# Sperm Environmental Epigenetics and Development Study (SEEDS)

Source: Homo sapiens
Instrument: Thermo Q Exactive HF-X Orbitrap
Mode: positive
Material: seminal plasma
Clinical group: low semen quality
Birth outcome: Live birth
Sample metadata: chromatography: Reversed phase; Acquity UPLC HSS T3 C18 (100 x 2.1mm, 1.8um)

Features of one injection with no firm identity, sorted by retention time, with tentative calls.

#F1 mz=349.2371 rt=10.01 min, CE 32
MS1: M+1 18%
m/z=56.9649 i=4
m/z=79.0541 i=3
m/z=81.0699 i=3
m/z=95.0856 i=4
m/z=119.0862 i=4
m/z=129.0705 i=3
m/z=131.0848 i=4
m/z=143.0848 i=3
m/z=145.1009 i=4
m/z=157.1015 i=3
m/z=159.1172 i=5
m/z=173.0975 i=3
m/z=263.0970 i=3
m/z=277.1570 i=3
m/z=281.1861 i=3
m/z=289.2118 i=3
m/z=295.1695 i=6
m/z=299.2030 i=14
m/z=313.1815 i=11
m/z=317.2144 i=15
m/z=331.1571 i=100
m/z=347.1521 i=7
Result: Composition C21H33O4+; not identified further.

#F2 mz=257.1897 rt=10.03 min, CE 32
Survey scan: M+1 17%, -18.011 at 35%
m/z=81.0697 i=7 id=C6H9+ loss of C12H16O
m/z=84.9596 i=8
m/z=95.0852 i=8 id=C7H11+ loss of C11H14O
m/z=117.0698 i=10 id=C9H9+ loss of C9H16O
m/z=129.0696 i=6 id=C10H9+ loss of C8H16O
m/z=131.0858 i=34 id=C10H11+ loss of C8H14O
m/z=143.0853 i=12 id=C11H11+ loss of C7H14O
m/z=145.1013 i=40 id=C11H13+ loss of C7H12O
m/z=155.0857 i=7 id=C12H11+ loss of C6H14O
m/z=157.1013 i=31 id=C12H13+ loss of C6H12O
m/z=159.1170 i=61 id=C12H15+ loss of C6H10O
m/z=169.1008 i=10 id=C13H13+ loss of C5H12O
m/z=171.1177 i=10 id=C13H15+ loss of C5H10O
m/z=173.1336 i=8 id=C13H17+ loss of C5H8O
m/z=183.1176 i=18 id=C14H15+ loss of C4H10O
m/z=197.1329 i=14 id=C15H17+ loss of C3H8O
m/z=199.1470 i=15
m/z=224.9202 i=7
m/z=229.0760 i=5
m/z=239.1806 i=28 id=C18H23+ loss of H2O
m/z=242.9299 i=26
m/z=257.1910 i=100 id=C18H25O+ precursor
Result: Tentative composition C18H25O+.

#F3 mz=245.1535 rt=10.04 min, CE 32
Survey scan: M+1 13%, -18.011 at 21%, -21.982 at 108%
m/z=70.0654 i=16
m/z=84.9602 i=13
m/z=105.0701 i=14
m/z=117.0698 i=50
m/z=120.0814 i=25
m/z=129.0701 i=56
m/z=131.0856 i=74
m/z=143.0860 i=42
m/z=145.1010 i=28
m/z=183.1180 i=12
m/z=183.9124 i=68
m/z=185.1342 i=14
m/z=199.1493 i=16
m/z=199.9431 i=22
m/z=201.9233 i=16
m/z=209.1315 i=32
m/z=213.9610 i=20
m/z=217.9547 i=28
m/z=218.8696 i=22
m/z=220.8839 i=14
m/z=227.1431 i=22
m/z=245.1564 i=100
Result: Precursor loses H2O to 227.1431, 2 H2O to 209.1315, CH2O2 to 199.1493. Low-mass fragments fit 145.1010 C11H13+, 143.0860 C11H11+, 131.0856 C10H11+, 129.0701 C10H9+, 117.0698 C9H9+, 105.0701 C8H9+, 70.0654 C4H8N+. Commonly read as 70.0654 (proline immonium), though other structures fit. No confident formula. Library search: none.

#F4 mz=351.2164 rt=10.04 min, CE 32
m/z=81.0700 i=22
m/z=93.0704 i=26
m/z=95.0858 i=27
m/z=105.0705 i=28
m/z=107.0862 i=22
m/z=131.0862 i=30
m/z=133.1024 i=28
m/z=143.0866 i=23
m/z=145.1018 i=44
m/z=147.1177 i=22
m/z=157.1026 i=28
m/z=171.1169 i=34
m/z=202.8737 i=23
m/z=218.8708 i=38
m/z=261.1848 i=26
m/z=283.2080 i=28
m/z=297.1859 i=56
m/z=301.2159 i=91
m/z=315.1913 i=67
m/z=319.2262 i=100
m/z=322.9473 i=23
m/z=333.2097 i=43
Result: Composition C20H31O5+; not identified further. The spectrum may be mixed.

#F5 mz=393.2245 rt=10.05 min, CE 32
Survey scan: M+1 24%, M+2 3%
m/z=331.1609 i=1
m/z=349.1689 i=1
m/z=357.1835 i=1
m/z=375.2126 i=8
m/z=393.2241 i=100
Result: Composition C20H34NaO6+; not identified further. A better scan would help confirm this.

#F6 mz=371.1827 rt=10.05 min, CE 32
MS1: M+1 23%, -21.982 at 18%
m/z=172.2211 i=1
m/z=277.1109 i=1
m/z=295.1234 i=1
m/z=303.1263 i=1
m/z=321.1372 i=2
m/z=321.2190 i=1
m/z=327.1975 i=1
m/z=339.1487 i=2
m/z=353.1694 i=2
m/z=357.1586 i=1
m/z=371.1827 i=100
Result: Composition C20H28NaO5+; not identified further. A better scan would help confirm this.

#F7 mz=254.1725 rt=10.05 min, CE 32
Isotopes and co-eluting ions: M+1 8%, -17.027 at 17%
m/z=84.9598 i=3
m/z=222.1465 i=100 id=C11H21NNaO2+ loss of CH4O
m/z=240.9374 i=6
m/z=254.1742 i=45 id=C12H25NNaO3+ precursor
Result: Tentative composition C12H25NNaO3+. A better scan would help confirm this.

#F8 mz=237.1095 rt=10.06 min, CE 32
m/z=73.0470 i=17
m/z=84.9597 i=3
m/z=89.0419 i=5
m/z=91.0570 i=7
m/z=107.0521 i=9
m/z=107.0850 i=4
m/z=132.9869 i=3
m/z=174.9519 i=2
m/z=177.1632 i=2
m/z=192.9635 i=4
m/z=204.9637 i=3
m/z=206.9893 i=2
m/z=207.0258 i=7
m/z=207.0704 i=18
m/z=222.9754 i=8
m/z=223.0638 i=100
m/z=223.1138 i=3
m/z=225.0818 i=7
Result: Reads as siloxane background ion. The spectrum may be mixed.

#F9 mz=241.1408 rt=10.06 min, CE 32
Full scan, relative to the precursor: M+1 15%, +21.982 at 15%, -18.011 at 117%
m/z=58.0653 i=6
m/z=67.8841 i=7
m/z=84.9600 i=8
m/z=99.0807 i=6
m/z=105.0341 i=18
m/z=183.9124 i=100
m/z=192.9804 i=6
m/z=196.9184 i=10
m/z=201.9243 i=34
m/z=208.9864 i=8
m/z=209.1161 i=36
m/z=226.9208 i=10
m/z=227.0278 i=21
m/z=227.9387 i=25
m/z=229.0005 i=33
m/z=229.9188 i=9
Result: Reads as inorganic or metal-containing ion. A better scan would help confirm this.

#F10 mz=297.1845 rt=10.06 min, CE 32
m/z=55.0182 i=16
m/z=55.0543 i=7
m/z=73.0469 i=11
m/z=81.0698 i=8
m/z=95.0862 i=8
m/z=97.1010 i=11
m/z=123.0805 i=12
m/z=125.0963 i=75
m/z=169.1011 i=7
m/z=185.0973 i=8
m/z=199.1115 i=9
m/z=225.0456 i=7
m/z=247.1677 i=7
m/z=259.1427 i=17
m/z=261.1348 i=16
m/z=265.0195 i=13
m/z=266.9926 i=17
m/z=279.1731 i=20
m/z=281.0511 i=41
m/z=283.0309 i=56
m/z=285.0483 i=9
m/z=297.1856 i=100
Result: Composition C20H25O2+; not identified further. A better scan would help confirm this. The spectrum may be mixed.

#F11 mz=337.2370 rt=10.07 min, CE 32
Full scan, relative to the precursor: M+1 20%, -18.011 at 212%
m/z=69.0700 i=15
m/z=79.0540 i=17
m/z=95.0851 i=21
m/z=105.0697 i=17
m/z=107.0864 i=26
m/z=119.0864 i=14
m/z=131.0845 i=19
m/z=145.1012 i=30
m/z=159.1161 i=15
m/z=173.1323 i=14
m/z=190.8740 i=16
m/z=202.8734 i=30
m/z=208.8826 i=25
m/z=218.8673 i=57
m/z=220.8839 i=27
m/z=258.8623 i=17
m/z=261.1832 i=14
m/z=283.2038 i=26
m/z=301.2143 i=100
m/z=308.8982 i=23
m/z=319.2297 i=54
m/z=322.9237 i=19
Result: Composition C20H33O4+; not identified further. Another ion of the same compound would help confirm this.

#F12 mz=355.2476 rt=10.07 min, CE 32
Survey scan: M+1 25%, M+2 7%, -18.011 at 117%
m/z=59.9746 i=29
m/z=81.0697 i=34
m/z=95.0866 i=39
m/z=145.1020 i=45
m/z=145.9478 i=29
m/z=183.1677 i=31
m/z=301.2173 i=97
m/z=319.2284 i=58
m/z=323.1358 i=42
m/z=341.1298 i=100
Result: Tentative composition C20H35O5+.

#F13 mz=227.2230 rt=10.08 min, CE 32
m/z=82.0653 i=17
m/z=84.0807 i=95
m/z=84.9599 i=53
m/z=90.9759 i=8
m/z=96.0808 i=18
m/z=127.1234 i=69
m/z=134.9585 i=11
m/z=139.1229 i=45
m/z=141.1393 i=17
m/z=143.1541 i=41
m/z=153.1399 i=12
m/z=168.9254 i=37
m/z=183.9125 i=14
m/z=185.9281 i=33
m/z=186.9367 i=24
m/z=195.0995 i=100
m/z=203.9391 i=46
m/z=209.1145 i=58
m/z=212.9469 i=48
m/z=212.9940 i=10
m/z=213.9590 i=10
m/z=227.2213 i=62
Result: Low-mass fragments fit 143.1541 C8H19N2+, 141.1393 C8H17N2+, 139.1229 C8H15N2+, 127.1234 C7H15N2+, 96.0808 C6H10N+, 84.0807 C5H10N+, 82.0653 C5H8N+. Commonly read as 84.0807 (lysine or pipecolate immonium), though other structures fit. No confident formula. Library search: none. The spectrum may be mixed.

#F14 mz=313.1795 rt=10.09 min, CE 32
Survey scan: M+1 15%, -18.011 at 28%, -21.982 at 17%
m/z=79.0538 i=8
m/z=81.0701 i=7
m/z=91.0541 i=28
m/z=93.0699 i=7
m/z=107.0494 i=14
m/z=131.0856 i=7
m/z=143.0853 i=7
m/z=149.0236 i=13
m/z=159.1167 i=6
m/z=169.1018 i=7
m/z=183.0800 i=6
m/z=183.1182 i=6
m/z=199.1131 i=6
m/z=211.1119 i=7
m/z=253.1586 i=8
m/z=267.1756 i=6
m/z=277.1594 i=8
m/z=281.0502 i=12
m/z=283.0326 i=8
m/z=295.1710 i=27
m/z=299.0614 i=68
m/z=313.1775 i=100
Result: Precursor loses 2 H2O to 277.1594, C2H4O2 to 253.1586. Low-mass fragments fit 169.1018 C13H13+, 159.1167 C12H15+, 143.0853 C11H11+, 131.0856 C10H11+, 107.0494 C7H7O+, 93.0699 C7H9+, 91.0541 C7H7+, 81.0701 C6H9+, 79.0538 C6H7+. Commonly read as 91.0541 (benzyl or tropylium), though other structures fit. No confident formula. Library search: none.

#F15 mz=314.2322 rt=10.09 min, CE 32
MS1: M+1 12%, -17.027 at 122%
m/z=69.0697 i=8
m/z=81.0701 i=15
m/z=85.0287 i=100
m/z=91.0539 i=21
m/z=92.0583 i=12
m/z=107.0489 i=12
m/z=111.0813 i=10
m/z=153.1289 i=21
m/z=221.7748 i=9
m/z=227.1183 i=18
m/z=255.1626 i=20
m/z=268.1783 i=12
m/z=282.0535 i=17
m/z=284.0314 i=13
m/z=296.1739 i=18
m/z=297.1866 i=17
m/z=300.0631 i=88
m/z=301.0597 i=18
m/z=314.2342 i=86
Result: Composition C17H32NO4+; not identified further. Another ion of the same compound would help confirm this.

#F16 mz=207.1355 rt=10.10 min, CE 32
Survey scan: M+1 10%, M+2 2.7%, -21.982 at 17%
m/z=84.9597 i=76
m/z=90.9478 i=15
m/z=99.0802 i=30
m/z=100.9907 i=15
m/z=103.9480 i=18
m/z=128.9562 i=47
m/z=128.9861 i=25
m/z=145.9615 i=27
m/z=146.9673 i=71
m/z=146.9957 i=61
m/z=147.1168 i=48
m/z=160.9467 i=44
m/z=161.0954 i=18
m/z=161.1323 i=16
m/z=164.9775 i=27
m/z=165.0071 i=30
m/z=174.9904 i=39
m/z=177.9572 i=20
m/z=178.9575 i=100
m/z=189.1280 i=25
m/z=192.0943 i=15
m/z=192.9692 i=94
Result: Low-mass fragments fit 99.0802 C6H11O+. No confident formula. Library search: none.

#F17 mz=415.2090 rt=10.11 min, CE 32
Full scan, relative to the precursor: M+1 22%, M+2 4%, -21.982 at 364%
m/z=353.1688 i=1
m/z=397.1979 i=4 id=C22H30NaO5+ loss of H2O
m/z=415.2085 i=100 id=C22H32NaO6+ precursor
Result: Tentative composition C22H32NaO6+. A better scan would help confirm this.

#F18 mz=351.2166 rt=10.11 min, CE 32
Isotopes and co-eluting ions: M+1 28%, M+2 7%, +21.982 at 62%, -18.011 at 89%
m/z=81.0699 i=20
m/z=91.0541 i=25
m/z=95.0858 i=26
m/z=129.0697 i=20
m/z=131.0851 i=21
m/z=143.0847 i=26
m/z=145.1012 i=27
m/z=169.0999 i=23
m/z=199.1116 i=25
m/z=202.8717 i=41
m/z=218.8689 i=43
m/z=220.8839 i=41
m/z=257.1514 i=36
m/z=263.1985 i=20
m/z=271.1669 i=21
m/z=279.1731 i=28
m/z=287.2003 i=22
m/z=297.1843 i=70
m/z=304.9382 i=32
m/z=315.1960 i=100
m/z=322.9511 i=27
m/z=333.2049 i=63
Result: Composition C20H31O5+; not identified further. A better scan would help confirm this.

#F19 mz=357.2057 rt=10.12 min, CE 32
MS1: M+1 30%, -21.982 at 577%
m/z=85.0650 i=8 id=C5H9O+
m/z=93.0701 i=6 id=C7H9+
m/z=109.0654 i=6 id=C7H9O+
m/z=113.0594 i=9 id=C6H9O2+
m/z=117.0704 i=10 id=C9H9+
m/z=143.0864 i=5 id=C11H11+
m/z=147.0803 i=7 id=C10H11O+
m/z=159.0810 i=7 id=C11H11O+ loss of C11H18O3
m/z=173.0956 i=6 id=C12H13O+ loss of C10H16O3
m/z=185.0956 i=6 id=C13H13O+ loss of C9H16O3
m/z=211.1113 i=11 id=C15H15O+ loss of C7H14O3
m/z=217.8922 i=5
m/z=229.1245 i=6
m/z=316.3291 i=6
m/z=321.1794 i=12
m/z=325.1435 i=9
m/z=339.1951 i=26 id=C22H27O3+ loss of H2O
m/z=357.2063 i=100 id=C22H29O4+ precursor
Result: Tentative composition C22H29O4+.
Structure candidates for C22H28O4 [M+H]+, most likely first: 7% CC1CC2C3CCC4=CC(=O)C=CC4(C)C34OC4CC2(C)C1C(=O)CO; 4% COc1ccc2c(c1)CCC1C2CCC2(C)C(=O)CC(CCC(=O)O)C12; 89% other

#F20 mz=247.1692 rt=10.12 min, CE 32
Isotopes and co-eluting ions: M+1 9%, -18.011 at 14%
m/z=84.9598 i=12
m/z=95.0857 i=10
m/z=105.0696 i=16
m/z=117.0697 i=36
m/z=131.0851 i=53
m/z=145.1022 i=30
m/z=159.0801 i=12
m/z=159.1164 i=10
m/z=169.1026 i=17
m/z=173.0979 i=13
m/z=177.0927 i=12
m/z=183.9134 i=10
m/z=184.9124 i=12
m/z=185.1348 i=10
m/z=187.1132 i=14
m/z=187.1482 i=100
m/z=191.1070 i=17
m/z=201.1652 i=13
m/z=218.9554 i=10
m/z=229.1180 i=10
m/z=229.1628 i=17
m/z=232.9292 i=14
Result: Precursor loses C4H8 to 191.1070, C2H4O2 to 187.1482. Ranked ion formulas (unconfirmed): C16H23O2+, score 0.73. If C16H23O2+: peaks explained: 191.1070 C12H15O2+, 187.1482 C14H19+, 159.1164 C12H15+, 159.0801 C11H11O+, 145.1022 C11H13+, 131.0851 C10H11+, 117.0697 C9H9+, 105.0696 C8H9+, 95.0857 C7H11+. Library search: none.

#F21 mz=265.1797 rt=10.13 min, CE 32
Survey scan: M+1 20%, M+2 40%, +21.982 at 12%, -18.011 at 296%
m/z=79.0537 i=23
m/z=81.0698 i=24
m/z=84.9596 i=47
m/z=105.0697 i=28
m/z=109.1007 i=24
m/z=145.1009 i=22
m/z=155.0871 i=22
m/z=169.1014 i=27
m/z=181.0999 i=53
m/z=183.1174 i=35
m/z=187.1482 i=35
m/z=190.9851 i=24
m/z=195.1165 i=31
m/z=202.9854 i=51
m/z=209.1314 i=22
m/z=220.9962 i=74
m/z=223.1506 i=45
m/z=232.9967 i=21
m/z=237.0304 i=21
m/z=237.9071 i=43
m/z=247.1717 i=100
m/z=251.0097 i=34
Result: Tentative composition C16H25O3+.

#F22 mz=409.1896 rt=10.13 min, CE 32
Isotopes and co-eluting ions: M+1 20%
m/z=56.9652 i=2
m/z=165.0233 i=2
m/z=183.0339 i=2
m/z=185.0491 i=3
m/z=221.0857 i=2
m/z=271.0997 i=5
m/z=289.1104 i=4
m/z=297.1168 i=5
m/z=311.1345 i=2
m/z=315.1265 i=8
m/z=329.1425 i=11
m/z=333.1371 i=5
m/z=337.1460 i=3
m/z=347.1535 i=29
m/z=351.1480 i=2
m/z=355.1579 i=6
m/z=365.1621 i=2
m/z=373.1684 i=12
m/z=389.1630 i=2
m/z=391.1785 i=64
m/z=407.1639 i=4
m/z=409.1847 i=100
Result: Reads as metal adduct ion.
